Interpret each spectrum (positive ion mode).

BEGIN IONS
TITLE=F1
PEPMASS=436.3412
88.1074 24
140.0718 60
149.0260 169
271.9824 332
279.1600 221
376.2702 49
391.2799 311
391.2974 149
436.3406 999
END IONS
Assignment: Tentative composition C26H46NO4+. This spectrum alone may not be enough to confirm it. tR 204 s.

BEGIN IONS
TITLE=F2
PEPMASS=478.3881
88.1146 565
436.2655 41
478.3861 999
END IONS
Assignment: Tentative composition C29H52NO4+. tR 153 s.

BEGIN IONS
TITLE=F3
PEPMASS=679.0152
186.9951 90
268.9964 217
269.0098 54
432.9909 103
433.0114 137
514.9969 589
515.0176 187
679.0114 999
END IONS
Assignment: Likely salt cluster ion: C16H24O16Na9+. This scan alone may not settle the call. tR 23 s.

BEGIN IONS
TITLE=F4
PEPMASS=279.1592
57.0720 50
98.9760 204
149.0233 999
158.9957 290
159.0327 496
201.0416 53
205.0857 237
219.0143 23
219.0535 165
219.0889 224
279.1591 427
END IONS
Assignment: Likely calcium adduct ion: CaC10H27N2O4+. tR 65 s.

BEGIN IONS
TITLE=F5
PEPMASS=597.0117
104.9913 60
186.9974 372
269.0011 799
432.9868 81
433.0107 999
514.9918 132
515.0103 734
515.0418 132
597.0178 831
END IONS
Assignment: Likely salt cluster ion: C14H21O14Na8+. tR 22 s.

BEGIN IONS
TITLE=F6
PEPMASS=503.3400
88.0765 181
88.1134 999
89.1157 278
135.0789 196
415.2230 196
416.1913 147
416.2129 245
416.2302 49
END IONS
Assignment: Tentative composition C26H48NO8+. The selected precursor is its M+1 isotope peak. tR 43 s.

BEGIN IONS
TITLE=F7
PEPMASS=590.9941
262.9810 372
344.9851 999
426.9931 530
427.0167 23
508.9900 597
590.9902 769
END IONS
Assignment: Reads as inorganic or metal-containing ion. tR 22 s.

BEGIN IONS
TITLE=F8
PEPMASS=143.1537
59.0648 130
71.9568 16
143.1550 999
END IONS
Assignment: Tentative composition C8H19N2+. This scan alone may not settle the call. tR 49 s.

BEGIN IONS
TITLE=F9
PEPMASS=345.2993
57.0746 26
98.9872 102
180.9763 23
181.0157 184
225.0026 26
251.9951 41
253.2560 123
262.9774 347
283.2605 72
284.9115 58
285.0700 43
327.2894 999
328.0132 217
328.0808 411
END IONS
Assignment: The ion is C20H41O4+. This scan alone may not settle the call. tR 184 s.

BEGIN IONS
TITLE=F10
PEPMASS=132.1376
58.0673 123
71.9550 36
86.0974 520 C5H12N+ (C2H6O lost)
90.0911 13
113.9542 30
114.1283 45 C7H16N+ (H2O lost)
132.1386 999 C7H18NO+ (precursor)
END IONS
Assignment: Ion C7H18NO+, likely [M+H]+ of C7H17NO; structure open. Class: Organonitrogen compounds. tR 136 s.

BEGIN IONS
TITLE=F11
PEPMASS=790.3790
105.0699 53 C8H9+
267.1217 46 C14H19O5+
387.1814 999 C22H27O6+
387.2146 25
404.2059 737 C22H30NO6+
790.3692 433
END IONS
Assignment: Tentative composition C44H56NO12+. This ion alone may not settle the call. tR 33 s.

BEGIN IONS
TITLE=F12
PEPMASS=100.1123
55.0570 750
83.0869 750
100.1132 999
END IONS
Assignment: The ion is C6H14N+. tR 150 s.

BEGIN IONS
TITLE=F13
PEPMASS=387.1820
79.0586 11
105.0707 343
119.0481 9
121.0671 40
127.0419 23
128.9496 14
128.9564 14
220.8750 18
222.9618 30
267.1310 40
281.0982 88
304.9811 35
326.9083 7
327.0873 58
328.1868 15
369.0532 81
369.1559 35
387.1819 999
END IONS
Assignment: Tentative composition C22H27O6+. This scan alone may not settle the call. tR 26 s.

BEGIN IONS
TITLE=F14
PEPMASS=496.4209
283.1761 455 C12H27O7+
479.3860 305
479.4063 135
496.4178 999 C26H58NO7+ (precursor)
END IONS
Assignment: Ion C26H58NO7+, likely [M+NH4]+ of C26H54O7; structure open. This scan alone may not settle the call. tR 154 s.
Candidates for C26H54O7 [M+NH4]+, with the chance of each: 3,6,9,12,15,18-Hexaoxadotriacontan-1-ol, CCCCCCCCCCCCCCOCCOCCOCCOCCOCCOCCO (30%); CCCCCCCCCCCCC(C)OCCOCCOCCOCCOCCOCCO (in silico) (6%); something else (64%)

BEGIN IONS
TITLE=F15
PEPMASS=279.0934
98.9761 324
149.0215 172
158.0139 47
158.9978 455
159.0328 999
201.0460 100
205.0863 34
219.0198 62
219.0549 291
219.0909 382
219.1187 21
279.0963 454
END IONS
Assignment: Reads as metal adduct ion. tR 145 s.

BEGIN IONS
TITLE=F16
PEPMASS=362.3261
57.0721 31
235.2366 38
253.2521 193 C17H33O+
271.2628 70 C17H35O2+ (C3H9NO2 lost)
283.2611 116
327.2888 999 C20H39O3+ (H2O + NH3 lost)
345.3002 678 C20H41O4+ (NH3 lost)
362.3283 235 C20H44NO4+ (precursor)
END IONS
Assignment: Likely the lipid MG 17:0 (C20H40O4, [M+NH4]+). tR 186 s.

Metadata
Species: Rattus norvegicus
Material: lipid standards
Method: positive mode
Run type: standard
Title: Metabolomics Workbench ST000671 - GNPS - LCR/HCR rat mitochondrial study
Keywords: Metabolomics Workbench, ST000671, MS analysis
MassIVE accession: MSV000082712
